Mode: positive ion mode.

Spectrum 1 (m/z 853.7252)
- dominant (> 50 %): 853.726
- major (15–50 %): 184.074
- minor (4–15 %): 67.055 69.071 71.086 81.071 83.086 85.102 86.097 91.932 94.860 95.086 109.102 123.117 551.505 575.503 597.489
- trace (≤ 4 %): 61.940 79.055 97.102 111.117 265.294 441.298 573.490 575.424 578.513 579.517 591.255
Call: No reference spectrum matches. No formula scored well. Fragments with one fitting formula: 123.117 C9H15+, 111.117 C8H15+, 109.102 C8H13+, 97.102 C7H13+, 95.086 C7H11+, 86.097 C5H12N+, 85.102 C6H13+, 83.086 C6H11+, 81.071 C6H9+, 79.055 C6H7+, 71.086 C5H11+, 69.071 C5H9+, 67.055 C5H7+. Eluted at 16.6 min.

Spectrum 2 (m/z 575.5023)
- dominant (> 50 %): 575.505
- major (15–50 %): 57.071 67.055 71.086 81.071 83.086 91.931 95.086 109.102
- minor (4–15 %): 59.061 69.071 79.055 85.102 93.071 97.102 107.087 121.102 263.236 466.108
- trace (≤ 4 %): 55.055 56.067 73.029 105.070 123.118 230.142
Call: Tentative composition C37H67O4+. The call may need more than this one scan. Eluted at 16.6 min.
Annotated peaks: 575.505 precursor; 123.118 C9H15+; 121.102 C9H13+; 109.102 C8H13+; 107.087 C8H11+; 105.070 C8H9+; 97.102 C7H13+; 95.086 C7H11+; 93.071 C7H9+; 85.102 C6H13+; 83.086 C6H11+; 81.071 C6H9+; 79.055 C6H7+; 73.029 C3H5O2+; 71.086 C5H11+; 69.071 C5H9+; 67.055 C5H7+; 57.071 C4H9+; 55.055 C4H7+

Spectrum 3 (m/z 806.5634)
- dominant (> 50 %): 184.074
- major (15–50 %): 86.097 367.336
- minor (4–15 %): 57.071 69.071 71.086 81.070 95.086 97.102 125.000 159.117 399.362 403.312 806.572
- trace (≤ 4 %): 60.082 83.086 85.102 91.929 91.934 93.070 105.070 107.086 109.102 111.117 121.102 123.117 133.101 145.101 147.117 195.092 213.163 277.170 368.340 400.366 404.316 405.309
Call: Tentatively the lipid PC 38:6 (C46H80NO8P, [M+H]+). Eluted at 16.7 min.
Annotated peaks: 806.572 precursor; 399.362 C28H47O+; 367.336 C27H43+; 159.117 C12H15+; 125.000 C2H6O4P+; 97.102 C7H13+; 95.086 C7H11+; 86.097 C5H12N+; 81.070 C6H9+; 71.086 C5H11+; 69.071 C5H9+; 57.071 C4H9+

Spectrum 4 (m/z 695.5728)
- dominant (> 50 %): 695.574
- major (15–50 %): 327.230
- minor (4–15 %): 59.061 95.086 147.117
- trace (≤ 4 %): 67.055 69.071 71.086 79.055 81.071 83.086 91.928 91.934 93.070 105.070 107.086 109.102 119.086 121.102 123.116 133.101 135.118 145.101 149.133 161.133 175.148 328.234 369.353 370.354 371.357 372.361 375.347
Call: Tentatively the lipid CE 20:4 (C47H76O2, [M+Na]+). Eluted at 16.8 min.
Annotated peaks: 695.574 precursor; 327.230 C20H32NaO2+; 161.133 C12H17+; 147.117 C11H15+; 135.118 C10H15+; 109.102 C8H13+; 107.086 C8H11+; 95.086 C7H11+; 93.070 C7H9+; 81.071 C6H9+; 69.071 C5H9+

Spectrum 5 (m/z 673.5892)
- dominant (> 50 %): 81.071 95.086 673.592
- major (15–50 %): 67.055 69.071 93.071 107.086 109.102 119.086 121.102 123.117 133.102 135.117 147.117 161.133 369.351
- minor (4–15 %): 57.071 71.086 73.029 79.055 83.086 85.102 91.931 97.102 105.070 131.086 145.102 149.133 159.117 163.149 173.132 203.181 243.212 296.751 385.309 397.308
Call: Probably CE 20:4, C47H76O2, as [M+H]+. Eluted at 16.9 min.
Annotated peaks: 673.592 precursor; 385.309 C26H41O2+; 369.351 C27H45+; 243.212 C18H27+; 203.181 C15H23+; 173.132 C13H17+; 163.149 C12H19+; 161.133 C12H17+; 159.117 C12H15+; 149.133 C11H17+; 147.117 C11H15+; 145.102 C11H13+; 135.117 C10H15+; 133.102 C10H13+; 131.086 C10H11+; 123.117 C9H15+; 121.102 C9H13+; 119.086 C9H11+; 109.102 C8H13+; 107.086 C8H11+; 105.070 C8H9+; 97.102 C7H13+; 95.086 C7H11+; 93.071 C7H9+; 85.102 C6H13+; 83.086 C6H11+; 81.071 C6H9+; 79.055 C6H7+; 73.029 C3H5O2+; 71.086 C5H11+; 69.071 C5H9+; 67.055 C5H7+; 57.071 C4H9+

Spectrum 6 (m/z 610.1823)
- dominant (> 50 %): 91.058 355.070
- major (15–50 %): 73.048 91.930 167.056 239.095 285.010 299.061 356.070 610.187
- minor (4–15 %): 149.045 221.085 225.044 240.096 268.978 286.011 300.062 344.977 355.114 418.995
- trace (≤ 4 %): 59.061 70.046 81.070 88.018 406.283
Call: Likely siloxane background ion. Eluted at 16.9 min.

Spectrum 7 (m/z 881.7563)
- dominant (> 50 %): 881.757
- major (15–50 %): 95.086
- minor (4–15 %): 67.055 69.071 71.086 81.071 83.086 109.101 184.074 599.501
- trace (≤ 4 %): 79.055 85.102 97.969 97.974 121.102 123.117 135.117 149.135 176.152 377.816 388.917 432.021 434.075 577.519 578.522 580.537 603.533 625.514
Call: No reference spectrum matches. No formula scored well. Fragments with one fitting formula: 123.117 C9H15+, 121.102 C9H13+, 95.086 C7H11+, 85.102 C6H13+, 83.086 C6H11+, 81.071 C6H9+, 79.055 C6H7+, 71.086 C5H11+, 69.071 C5H9+, 67.055 C5H7+. Eluted at 16.9 min.

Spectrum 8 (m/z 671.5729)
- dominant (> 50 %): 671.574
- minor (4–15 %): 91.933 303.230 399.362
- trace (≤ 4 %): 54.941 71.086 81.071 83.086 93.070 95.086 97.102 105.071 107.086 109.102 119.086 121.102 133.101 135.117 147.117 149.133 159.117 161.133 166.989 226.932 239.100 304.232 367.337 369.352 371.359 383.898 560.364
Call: Ion C45H76NaO2+, likely [M+Na]+ of C45H76O2; structure open. Class: Steroids and steroid derivatives. Eluted at 17.0 min.
Annotated peaks: 671.574 precursor; 303.230 C18H32NaO2+; 161.133 C12H17+; 159.117 C12H15+; 149.133 C11H17+; 147.117 C11H15+; 135.117 C10H15+; 133.101 C10H13+; 121.102 C9H13+; 119.086 C9H11+; 109.102 C8H13+; 107.086 C8H11+; 105.071 C8H9+; 97.102 C7H13+; 95.086 C7H11+; 93.070 C7H9+; 83.086 C6H11+; 81.071 C6H9+; 71.086 C5H11+

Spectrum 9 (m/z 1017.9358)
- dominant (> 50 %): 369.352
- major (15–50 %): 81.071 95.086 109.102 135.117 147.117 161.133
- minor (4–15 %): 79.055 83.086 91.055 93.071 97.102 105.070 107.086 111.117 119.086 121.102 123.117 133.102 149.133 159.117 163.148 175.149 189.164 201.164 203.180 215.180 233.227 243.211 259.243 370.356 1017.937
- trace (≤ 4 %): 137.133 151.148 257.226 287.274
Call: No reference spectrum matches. No formula scored well. Fragments with one fitting formula: 149.133 C11H17+, 135.117 C10H15+, 133.102 C10H13+, 123.117 C9H15+, 121.102 C9H13+, 119.086 C9H11+, 111.117 C8H15+, 109.102 C8H13+, 107.086 C8H11+, 105.070 C8H9+, 97.102 C7H13+, 95.086 C7H11+, 93.071 C7H9+, 91.055 C7H7+, 83.086 C6H11+, 81.071 C6H9+, 79.055 C6H7+. Eluted at 17.1 min.

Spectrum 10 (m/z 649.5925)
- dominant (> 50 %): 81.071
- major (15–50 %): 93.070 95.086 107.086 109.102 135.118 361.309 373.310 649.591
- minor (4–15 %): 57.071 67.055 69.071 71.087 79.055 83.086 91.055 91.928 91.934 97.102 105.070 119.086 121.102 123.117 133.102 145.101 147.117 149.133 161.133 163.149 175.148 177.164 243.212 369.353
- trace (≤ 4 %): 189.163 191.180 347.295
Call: Tentatively the lipid CE 18:2 (C45H76O2, [M+H]+). Eluted at 17.1 min.
Annotated peaks: 649.591 precursor; 373.310 C25H41O2+; 369.353 C27H45+; 361.309 C24H41O2+; 243.212 C18H27+; 177.164 C13H21+; 175.148 C13H19+; 163.149 C12H19+; 161.133 C12H17+; 149.133 C11H17+; 147.117 C11H15+; 145.101 C11H13+; 135.118 C10H15+; 133.102 C10H13+; 123.117 C9H15+; 121.102 C9H13+; 119.086 C9H11+; 109.102 C8H13+; 107.086 C8H11+; 105.070 C8H9+; 97.102 C7H13+; 95.086 C7H11+; 93.070 C7H9+; 91.055 C7H7+; 83.086 C6H11+; 81.071 C6H9+; 79.055 C6H7+; 71.087 C5H11+; 69.071 C5H9+; 67.055 C5H7+; 57.071 C4H9+

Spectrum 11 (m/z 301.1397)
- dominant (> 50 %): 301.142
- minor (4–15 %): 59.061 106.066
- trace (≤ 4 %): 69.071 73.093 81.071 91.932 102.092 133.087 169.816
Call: Tentative composition C16H22NaO4+. This scan alone may not settle the call. Eluted at 17.1 min.

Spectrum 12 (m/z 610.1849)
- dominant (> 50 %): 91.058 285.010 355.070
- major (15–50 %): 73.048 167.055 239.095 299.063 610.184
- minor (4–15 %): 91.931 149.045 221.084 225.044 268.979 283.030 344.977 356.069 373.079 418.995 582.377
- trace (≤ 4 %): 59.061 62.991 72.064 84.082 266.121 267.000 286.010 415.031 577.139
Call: Likely siloxane background ion. Eluted at 17.2 min.

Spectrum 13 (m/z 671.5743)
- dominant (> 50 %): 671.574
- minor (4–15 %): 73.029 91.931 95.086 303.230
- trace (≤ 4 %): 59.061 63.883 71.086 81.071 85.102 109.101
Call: Ion formula C45H76NaO2+; adduct and structure open. Class: Steroids and steroid derivatives. Eluted at 17.2 min.
Annotated peaks: 671.574 precursor; 303.230 C18H32NaO2+; 109.101 C8H13+; 95.086 C7H11+; 85.102 C6H13+; 81.071 C6H9+; 73.029 C3H5O2+; 71.086 C5H11+

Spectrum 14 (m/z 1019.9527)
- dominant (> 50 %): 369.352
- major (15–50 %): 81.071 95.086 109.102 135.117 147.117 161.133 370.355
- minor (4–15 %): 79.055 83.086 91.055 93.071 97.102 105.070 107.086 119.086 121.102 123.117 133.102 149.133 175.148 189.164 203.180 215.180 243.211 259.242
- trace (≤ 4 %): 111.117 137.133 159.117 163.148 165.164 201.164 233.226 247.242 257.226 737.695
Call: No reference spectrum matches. No formula scored well. Fragments with one fitting formula: 135.117 C10H15+, 133.102 C10H13+, 123.117 C9H15+, 121.102 C9H13+, 119.086 C9H11+, 109.102 C8H13+, 107.086 C8H11+, 105.070 C8H9+, 97.102 C7H13+, 95.086 C7H11+, 93.071 C7H9+, 91.055 C7H7+, 83.086 C6H11+, 81.071 C6H9+. Eluted at 17.2 min.

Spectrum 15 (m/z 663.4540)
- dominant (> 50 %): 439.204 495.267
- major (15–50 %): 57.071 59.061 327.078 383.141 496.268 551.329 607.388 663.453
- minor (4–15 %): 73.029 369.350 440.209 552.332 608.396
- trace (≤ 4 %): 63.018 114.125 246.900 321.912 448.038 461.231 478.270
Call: [M+H]+ of C42H63O4P; probably Tris(2,4-di-tert-butylphenyl)phosphate, CC(C)(C)c1ccc(OP(=O)(Oc2ccc(C(C)(C)C)cc2C(C)(C)C)Oc2ccc(C(C)(C)C)cc2C(C)(C)C)c(C(C)(C)C)c1 or a near isomer. Class: Organic phosphoric acids and derivatives. Eluted at 17.4 min.
Annotated peaks: 663.453 precursor; 551.329 C34H48O4P+; 495.267 C30H40O4P+; 439.204 C26H32O4P+; 383.141 C22H24O4P+; 327.078 C18H16O4P+; 57.071 C4H9+
Possible structures for C42H63O4P [M+H]+ (probability): Tris(2,4-di-tert-butylphenyl)phosphate, CC(C)(C)c1ccc(OP(=O)(Oc2ccc(C(C)(C)C)cc2C(C)(C)C)Oc2ccc(C(C)(C)C)cc2C(C)(C)C)c(C(C)(C)C)c1 (0.44); not listed (0.56)

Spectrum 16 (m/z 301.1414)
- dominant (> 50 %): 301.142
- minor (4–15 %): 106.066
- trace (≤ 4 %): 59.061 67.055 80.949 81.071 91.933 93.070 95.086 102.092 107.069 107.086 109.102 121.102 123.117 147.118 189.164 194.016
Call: Tentative composition C16H22NaO4+. This scan alone may not settle the call. Eluted at 17.4 min.

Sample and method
Organism: Homo sapiens
Instrument: Q-Exactive
Preparation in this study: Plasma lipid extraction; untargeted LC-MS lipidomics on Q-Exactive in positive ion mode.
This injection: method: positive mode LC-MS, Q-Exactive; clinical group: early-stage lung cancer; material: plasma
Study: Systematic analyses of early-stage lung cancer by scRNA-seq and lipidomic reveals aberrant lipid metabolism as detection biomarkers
